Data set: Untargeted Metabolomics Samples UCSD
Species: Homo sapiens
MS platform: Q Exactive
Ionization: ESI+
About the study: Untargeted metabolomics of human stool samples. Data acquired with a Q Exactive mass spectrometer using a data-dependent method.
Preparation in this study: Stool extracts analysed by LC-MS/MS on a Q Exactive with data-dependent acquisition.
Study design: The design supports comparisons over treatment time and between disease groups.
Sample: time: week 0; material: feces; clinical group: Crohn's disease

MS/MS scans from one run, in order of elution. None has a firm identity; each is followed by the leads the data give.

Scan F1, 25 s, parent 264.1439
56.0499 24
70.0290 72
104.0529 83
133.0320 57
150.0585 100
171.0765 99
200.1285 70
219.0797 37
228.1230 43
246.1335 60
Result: Composition C11H22NO6+; not identified further. This scan alone may not settle the call. Much of the strong signal is not assigned to this ion.

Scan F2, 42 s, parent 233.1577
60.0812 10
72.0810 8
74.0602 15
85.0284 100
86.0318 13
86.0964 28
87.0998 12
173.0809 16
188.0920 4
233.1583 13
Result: Composition C11H22NO4+; not identified further. Likely class: Fatty Acyls. What was isolated is the M+1 isotope of that ion.

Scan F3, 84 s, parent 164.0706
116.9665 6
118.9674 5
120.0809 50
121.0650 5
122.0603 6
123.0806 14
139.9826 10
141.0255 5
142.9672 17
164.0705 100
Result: Ion formula probably C9H10NO2+.
Peak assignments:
- 120.0809: C8H10N+ loss of CO2
- 121.0650: C8H9O+ loss of HNCO
- 122.0603: C7H8NO+ loss of C2H2O
- 164.0705: C9H10NO2+ precursor

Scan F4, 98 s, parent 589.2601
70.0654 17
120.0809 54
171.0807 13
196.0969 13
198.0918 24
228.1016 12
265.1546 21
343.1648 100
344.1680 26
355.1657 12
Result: Ion formula probably C26H41N2O13+.
Peak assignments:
- 70.0654: C4H8N+
- 120.0809: C8H10N+
- 171.0807: C12H11O+
- 196.0969: C10H14NO3+
- 198.0918: C13H12NO+
- 228.1016: C14H14NO2+
- 265.1546: C14H21N2O3+

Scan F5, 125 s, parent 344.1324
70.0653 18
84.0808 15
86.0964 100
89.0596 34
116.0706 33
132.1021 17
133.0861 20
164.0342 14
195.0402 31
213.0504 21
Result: Fragments with one fitting formula: 133.0861 C6H13O3+, 132.1021 C6H14NO2+, 116.0706 C5H10NO2+, 89.0596 C4H9O2+, 86.0964 C5H12N+, 84.0808 C5H10N+, 70.0653 C4H8N+. Often a marker: 133.0861 (polyethylene glycol unit), 89.0596 (polyethylene glycol unit), 86.0964 (leucine or isoleucine immonium); isomers are possible. No confident formula. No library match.

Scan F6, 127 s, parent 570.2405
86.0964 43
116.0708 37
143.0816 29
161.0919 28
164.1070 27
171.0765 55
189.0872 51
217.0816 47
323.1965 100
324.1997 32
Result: Fragments with one fitting formula: 171.0765 C7H11N2O3+, 164.1070 C10H14NO+, 161.0919 C6H13N2O3+, 143.0816 C6H11N2O2+, 116.0708 C5H10NO2+, 86.0964 C5H12N+. Often a marker: 86.0964 (leucine or isoleucine immonium); isomers are possible. Formula candidates: C24H36N5O11+, score 0.13. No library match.

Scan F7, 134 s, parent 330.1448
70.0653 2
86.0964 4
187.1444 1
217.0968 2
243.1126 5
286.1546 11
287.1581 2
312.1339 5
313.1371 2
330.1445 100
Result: Tentatively O=C(O)c1cn(C2CC2)c2cc(N3CCNCC3)c(O)cc2c1=O or a related isomer (C17H19N3O4, [M+H]+).
Peak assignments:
- 70.0653: C4H8N+
- 86.0964: C5H12N+
- 217.0968: C12H13N2O2+ loss of C5H7NO2
- 243.1126: C14H15N2O2+ loss of C3H5NO2
- 286.1546: C16H20N3O2+ loss of CO2
- 312.1339: C17H18N3O3+ loss of H2O
- 330.1445: C17H20N3O4+ precursor
Structure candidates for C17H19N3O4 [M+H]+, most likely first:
- O=C(O)c1cn(C2CC2)c2cc(N3CCNCC3)c(O)cc2c1=O, p=0.14
- CC1COc2c(N3CCNCC3)ccc3c(=O)c(C(=O)O)cn1c23 (in silico), p=0.03
- not listed, p=0.83

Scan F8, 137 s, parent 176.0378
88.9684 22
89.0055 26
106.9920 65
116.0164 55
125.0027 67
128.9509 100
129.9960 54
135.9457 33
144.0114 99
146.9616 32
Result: Neutral losses: CH4O to 144.0114, C2H6O to 129.9960, C2H4O2 to 116.0164. No confident formula. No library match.

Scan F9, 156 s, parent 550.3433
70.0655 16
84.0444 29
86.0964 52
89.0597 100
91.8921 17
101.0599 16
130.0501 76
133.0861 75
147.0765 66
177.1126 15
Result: Ion formula probably C23H52NO13+.
Peak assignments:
- 89.0597: C4H9O2+
- 101.0599: C5H9O2+
- 133.0861: C6H13O3+
- 177.1126: C8H17O4+

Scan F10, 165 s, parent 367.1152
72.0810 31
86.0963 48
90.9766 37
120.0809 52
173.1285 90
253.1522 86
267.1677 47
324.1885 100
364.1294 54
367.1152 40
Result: Fragments with one fitting formula: 173.1285 C8H17N2O2+, 120.0809 C8H10N+, 86.0963 C5H12N+, 72.0810 C4H10N+. Often a marker: 120.0809 (phenylalanine immonium), 86.0963 (leucine or isoleucine immonium); isomers are possible. No confident formula. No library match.

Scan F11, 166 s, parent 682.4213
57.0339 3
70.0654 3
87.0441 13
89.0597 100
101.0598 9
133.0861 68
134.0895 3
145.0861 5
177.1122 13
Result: Likely formula C29H60O16 ([M+NH4]+, ion C29H64NO16+).
Peak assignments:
- 87.0441: C4H7O2+
- 89.0597: C4H9O2+
- 101.0598: C5H9O2+
- 133.0861: C6H13O3+
- 145.0861: C7H13O3+
- 177.1122: C8H17O4+
Structure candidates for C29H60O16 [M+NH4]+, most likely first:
- OCCOCCOCCOCCOCCOCCOCCOCC(O)COCCOCCOCCOCCOCCOCCO (in silico), p=0.09
- COC(O)COCCOCCOCCOCCOCCOCCOCCOCCOCCOCCOCCOCCOCCO, p=0.05
- OCCOCCOCCOCCOCCOCCOCC(O)CC(O)COCCOCCOCCOCCOCCOCCO (in silico), p=0.03
- not listed, p=0.83

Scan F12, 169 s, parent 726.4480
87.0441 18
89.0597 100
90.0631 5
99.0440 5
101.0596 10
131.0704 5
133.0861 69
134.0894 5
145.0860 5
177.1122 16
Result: Likely formula C31H64O17 ([M+NH4]+, ion C31H68NO17+). Likely class: Glycerolipids.
Peak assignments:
- 87.0441: C4H7O2+
- 89.0597: C4H9O2+
- 99.0440: C5H7O2+
- 101.0596: C5H9O2+
- 131.0704: C6H11O3+
- 133.0861: C6H13O3+
- 145.0860: C7H13O3+
- 177.1122: C8H17O4+
Structure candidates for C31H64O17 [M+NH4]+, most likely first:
- OCCOCCOCCOCCOCCOCCOCCOCC(O)COCCOCCOCCOCCOCCOCCOCCO (in silico), p=0.07
- OCCOCCOCCOCCOCCOCCOCCOCCOCC(O)COCCOCCOCCOCCOCCOCCO (in silico), p=0.03
- not listed, p=0.90

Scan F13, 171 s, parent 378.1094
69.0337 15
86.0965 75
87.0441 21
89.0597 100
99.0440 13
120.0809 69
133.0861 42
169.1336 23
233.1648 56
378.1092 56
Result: Fragments with one fitting formula: 169.1336 C9H17N2O+, 133.0861 C6H13O3+, 120.0809 C8H10N+, 99.0440 C5H7O2+, 89.0597 C4H9O2+, 87.0441 C4H7O2+, 86.0965 C5H12N+, 69.0337 C4H5O+. Often a marker: 133.0861 (polyethylene glycol unit), 120.0809 (phenylalanine immonium), 89.0597 (polyethylene glycol unit); isomers are possible. Formula candidates: C15H21N3NaO5S+, score 0.22. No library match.

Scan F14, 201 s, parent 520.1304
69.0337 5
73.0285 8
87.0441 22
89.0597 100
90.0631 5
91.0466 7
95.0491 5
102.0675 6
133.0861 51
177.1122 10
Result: Fragments with one fitting formula: 133.0861 C6H13O3+, 95.0491 C6H7O+, 89.0597 C4H9O2+, 87.0441 C4H7O2+, 73.0285 C3H5O2+, 69.0337 C4H5O+. Often a marker: 133.0861 (polyethylene glycol unit), 89.0597 (polyethylene glycol unit); isomers are possible. Formula candidates: C20H26NO15+, score 0.40. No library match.

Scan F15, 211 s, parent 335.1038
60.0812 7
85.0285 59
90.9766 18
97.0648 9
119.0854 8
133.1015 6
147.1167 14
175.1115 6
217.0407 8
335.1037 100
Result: Fragments with one fitting formula: 147.1167 C11H15+, 133.1015 C10H13+, 119.0854 C9H11+, 97.0648 C6H9O+, 85.0285 C4H5O2+, 60.0812 C3H10N+. Often a marker: 85.0285 (the acylcarnitine marker); isomers are possible. No confident formula. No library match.

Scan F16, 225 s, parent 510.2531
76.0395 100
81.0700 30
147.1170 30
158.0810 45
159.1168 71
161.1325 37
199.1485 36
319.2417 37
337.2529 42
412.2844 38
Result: Ion formula probably C26H40NO7S+. Likely class: Steroids and steroid derivatives.
Peak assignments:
- 76.0395: C2H6NO2+
- 81.0700: C6H9+
- 147.1170: C11H15+
- 158.0810: C7H12NO3+
- 159.1168: C12H15+
- 161.1325: C12H17+
- 199.1485: C15H19+
- 319.2417: C24H31+ loss of C2H9NO7S
- 337.2529: C24H33O+ loss of C2H7NO6S
- 412.2844: C26H38NO3+ loss of H2O4S

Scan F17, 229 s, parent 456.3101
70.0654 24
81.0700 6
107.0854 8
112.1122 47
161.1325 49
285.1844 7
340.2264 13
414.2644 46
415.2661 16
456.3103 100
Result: Neutral losses: C3H6 to 414.2644. Formula candidates: C28H42NO4+, score 0.64. Top candidate: [M+H]+ of C28H41NO4. Assuming C28H42NO4+: fragments: 414.2644 C25H36NO4+, 340.2264 C22H30NO2+, 285.1844 C19H25O2+, 161.1325 C12H17+, 112.1122 C7H14N+, 107.0854 C8H11+, 81.0700 C6H9+, 70.0654 C4H8N+. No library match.

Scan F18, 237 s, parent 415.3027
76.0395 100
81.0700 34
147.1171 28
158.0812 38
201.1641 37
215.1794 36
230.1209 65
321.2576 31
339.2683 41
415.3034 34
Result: Fragments with one fitting formula: 158.0812 C7H12NO3+, 147.1171 C11H15+, 81.0700 C6H9+, 76.0395 C2H6NO2+. No confident formula. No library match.

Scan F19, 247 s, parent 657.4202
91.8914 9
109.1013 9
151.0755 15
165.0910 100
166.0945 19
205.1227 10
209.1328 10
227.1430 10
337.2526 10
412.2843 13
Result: Fragments with one fitting formula: 165.0910 C10H13O2+, 151.0755 C9H11O2+, 109.1013 C8H13+. No confident formula. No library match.

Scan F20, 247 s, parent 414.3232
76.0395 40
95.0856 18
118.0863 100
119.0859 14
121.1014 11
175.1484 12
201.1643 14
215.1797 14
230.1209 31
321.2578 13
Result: Fragments with one fitting formula: 121.1014 C9H13+, 119.0859 C9H11+, 118.0863 C5H12NO2+, 95.0856 C7H11+, 76.0395 C2H6NO2+. No confident formula. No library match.

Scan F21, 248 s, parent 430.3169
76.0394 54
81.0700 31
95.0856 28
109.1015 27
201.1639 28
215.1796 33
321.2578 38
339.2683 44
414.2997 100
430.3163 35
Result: Ion formula probably C23H44NO6+. This scan alone may not settle the call.
Peak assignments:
- 76.0394: C2H6NO2+
- 81.0700: C6H9+
- 95.0856: C7H11+
- 109.1015: C8H13+
- 201.1639: C15H21+
- 215.1796: C16H23+
- 430.3163: C23H44NO6+ precursor
